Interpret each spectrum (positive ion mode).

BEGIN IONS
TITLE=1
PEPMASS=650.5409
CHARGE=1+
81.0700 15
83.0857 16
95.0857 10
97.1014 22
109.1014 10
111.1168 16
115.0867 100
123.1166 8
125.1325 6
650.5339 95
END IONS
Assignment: Small ions: 125.1325 C9H17+, 115.0867 C5H11N2O+, 111.1168 C8H15+, 109.1014 C8H13+, 97.1014 C7H13+, 95.0857 C7H11+, 83.0857 C6H11+, 81.0700 C6H9+. RT 664 s.

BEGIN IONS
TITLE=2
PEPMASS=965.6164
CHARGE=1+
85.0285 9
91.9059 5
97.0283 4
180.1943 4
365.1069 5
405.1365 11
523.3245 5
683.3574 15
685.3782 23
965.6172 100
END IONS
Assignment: Small ions: 97.0283 C5H5O2+, 85.0285 C4H5O2+. RT 625 s.

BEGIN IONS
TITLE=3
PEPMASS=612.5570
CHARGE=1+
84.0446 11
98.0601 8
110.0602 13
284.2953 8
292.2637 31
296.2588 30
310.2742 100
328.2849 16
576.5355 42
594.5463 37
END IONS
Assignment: A weak lead: Cer 37:1;O4, C37H73NO5, [M+H]+. RT 645 s.
Annotated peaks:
- 594.5463 = C37H72NO4+ (H2O lost)
- 576.5355 = C37H70NO3+ (2 H2O lost)
- 328.2849 = C19H38NO3+
- 310.2742 = C19H36NO2+
- 296.2588 = C18H34NO2+
- 292.2637 = C19H34NO+
- 284.2953 = C18H38NO+
- 110.0602 = C6H8NO+
- 98.0601 = C5H8NO+
- 84.0446 = C4H6NO+

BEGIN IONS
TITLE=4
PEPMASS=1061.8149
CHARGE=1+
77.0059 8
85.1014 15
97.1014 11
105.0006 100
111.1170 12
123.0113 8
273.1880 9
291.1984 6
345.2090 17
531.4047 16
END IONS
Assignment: Ion formula probably C60H117O10S2+. RT 627 s.
Chance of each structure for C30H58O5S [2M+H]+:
- Didodecyl 3,3'-sulphinylbispropionate, CCCCCCCCCCCCOC(=O)CC[S+]([O-])CCC(=O)OCCCCCCCCCCCC (30%)
- something else (70%)
Annotated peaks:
- 345.2090 = C18H33O4S+
- 291.1984 = C15H31O3S+
- 273.1880 = C15H29O2S+
- 123.0113 = C3H7O3S+
- 111.1170 = C8H15+
- 105.0006 = C3H5O2S+
- 97.1014 = C7H13+
- 85.1014 = C6H13+
- 77.0059 = C2H5OS+

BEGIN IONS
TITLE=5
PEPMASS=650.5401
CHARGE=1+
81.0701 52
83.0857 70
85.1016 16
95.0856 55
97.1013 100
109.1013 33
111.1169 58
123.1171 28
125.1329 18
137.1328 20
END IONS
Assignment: Small ions: 137.1328 C10H17+, 125.1329 C9H17+, 111.1169 C8H15+, 109.1013 C8H13+, 97.1013 C7H13+, 95.0856 C7H11+, 85.1016 C6H13+, 83.0857 C6H11+, 81.0701 C6H9+. Tentative formulas, best first: C36H76NO6S+ (89% of fragment height). RT 641 s.

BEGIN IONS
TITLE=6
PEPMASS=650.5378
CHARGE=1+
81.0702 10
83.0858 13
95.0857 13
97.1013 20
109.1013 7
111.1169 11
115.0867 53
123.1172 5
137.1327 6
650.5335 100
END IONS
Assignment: Small ions: 137.1327 C10H17+, 115.0867 C5H11N2O+, 111.1169 C8H15+, 109.1013 C8H13+, 97.1013 C7H13+, 95.0857 C7H11+, 83.0858 C6H11+, 81.0702 C6H9+. Tentative formulas, best first: C40H68N5O2+ (85% of fragment height). RT 665 s.

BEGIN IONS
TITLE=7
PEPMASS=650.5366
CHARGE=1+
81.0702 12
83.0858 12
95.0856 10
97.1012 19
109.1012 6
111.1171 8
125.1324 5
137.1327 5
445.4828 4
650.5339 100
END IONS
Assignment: A weak lead: Cer 37:1;O5, C37H73NO6, [M+Na]+. This ion alone may not settle the call. RT 619 s.
Annotated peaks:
- 650.5339 = C37H73NNaO6+ precursor
- 137.1327 = C10H17+
- 125.1324 = C9H17+
- 111.1171 = C8H15+
- 109.1012 = C8H13+
- 97.1012 = C7H13+
- 95.0856 = C7H11+
- 83.0858 = C6H11+
- 81.0702 = C6H9+

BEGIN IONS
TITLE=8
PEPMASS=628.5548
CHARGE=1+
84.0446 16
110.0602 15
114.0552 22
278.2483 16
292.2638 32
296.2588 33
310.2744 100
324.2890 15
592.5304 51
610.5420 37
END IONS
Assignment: A weak lead: Cer 37:1;O5, C37H73NO6, [M+H]+. RT 619 s.
Annotated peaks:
- 610.5420 = C37H72NO5+ (H2O lost)
- 592.5304 = C37H70NO4+ (2 H2O lost)
- 324.2890 = C20H38NO2+
- 310.2744 = C19H36NO2+
- 296.2588 = C18H34NO2+
- 292.2638 = C19H34NO+
- 278.2483 = C18H32NO+
- 114.0552 = C5H8NO2+
- 110.0602 = C6H8NO+
- 84.0446 = C4H6NO+

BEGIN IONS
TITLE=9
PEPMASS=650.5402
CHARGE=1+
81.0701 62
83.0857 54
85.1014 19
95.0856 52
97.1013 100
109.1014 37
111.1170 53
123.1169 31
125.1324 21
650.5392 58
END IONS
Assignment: Small ions: 125.1324 C9H17+, 111.1170 C8H15+, 109.1014 C8H13+, 97.1013 C7H13+, 95.0856 C7H11+, 85.1014 C6H13+, 83.0857 C6H11+, 81.0701 C6H9+. Tentative formulas, best first: C45H68N3+ (93% of fragment height). RT 638 s.

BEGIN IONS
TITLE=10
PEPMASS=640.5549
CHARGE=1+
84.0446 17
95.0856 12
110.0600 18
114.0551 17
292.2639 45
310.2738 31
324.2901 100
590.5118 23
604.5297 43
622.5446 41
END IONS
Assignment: C38H74NO6+; most likely C38H73NO6 as [M+H]+. No structure assigned. RT 609 s.
Annotated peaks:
- 604.5297 = C38H70NO4+ (2 H2O lost)
- 324.2901 = C20H38NO2+
- 310.2738 = C19H36NO2+
- 292.2639 = C19H34NO+
- 114.0551 = C5H8NO2+
- 110.0600 = C6H8NO+
- 95.0856 = C7H11+
- 84.0446 = C4H6NO+

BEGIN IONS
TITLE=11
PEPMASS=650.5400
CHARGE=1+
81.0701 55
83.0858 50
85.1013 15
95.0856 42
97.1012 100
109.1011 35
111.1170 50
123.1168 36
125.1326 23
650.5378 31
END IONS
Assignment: Small ions: 125.1326 C9H17+, 111.1170 C8H15+, 109.1011 C8H13+, 97.1012 C7H13+, 95.0856 C7H11+, 85.1013 C6H13+, 83.0858 C6H11+, 81.0701 C6H9+. RT 646 s.

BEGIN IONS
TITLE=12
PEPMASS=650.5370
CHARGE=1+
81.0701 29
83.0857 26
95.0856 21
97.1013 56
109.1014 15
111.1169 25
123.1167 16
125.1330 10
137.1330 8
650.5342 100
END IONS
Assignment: Tentative formulas, best first: C39H72NO6+ (84% of fragment height). If C39H72NO6+: peaks explained: 137.1330 C10H17+, 125.1330 C9H17+, 111.1169 C8H15+, 109.1014 C8H13+, 97.1013 C7H13+, 95.0856 C7H11+, 83.0857 C6H11+, 81.0701 C6H9+. RT 637 s.

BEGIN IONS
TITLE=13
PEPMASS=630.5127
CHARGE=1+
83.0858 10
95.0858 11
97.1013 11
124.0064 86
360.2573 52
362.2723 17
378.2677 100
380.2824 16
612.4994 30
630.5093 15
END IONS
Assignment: C36H72NO5S+; most likely C36H71NO5S as [M+H]+. No structure assigned. Likely class: Fatty Acyls. RT 613 s.
Chance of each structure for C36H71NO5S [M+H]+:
- CCCCCCCCCCCCCCC=CC(O)C(CS(=O)(=O)O)NC(=O)CCCCCCCCCCCCCCCC (49%)
- something else (51%)
Annotated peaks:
- 630.5093 = C36H72NO5S+ precursor
- 380.2824 = C19H42NO4S+
- 378.2677 = C19H40NO4S+
- 362.2723 = C19H40NO3S+
- 360.2573 = C19H38NO3S+
- 124.0064 = C2H6NO3S+
- 97.1013 = C7H13+
- 95.0858 = C7H11+
- 83.0858 = C6H11+

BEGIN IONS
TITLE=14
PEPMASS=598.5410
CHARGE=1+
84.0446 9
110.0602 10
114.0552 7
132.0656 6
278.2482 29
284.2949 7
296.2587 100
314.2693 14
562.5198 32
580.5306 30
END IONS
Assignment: A weak lead: Cer 36:1;O4, C36H71NO5, [M+H]+. RT 629 s.
Annotated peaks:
- 580.5306 = C36H70NO4+ (H2O lost)
- 562.5198 = C36H68NO3+ (2 H2O lost)
- 314.2693 = C18H36NO3+
- 296.2587 = C18H34NO2+
- 284.2949 = C18H38NO+
- 278.2482 = C18H32NO+
- 132.0656 = C5H10NO3+
- 114.0552 = C5H8NO2+
- 110.0602 = C6H8NO+
- 84.0446 = C4H6NO+

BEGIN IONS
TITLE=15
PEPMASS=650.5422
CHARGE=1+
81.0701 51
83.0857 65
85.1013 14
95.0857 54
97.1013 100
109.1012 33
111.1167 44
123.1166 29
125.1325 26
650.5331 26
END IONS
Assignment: Small ions: 125.1325 C9H17+, 111.1167 C8H15+, 109.1012 C8H13+, 97.1013 C7H13+, 95.0857 C7H11+, 85.1013 C6H13+, 83.0857 C6H11+, 81.0701 C6H9+. RT 641 s.

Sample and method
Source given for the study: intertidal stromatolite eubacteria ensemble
Instrument: Q Exactive
Preparation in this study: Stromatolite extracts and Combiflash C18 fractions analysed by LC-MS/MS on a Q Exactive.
Setting: intertidal pool
Data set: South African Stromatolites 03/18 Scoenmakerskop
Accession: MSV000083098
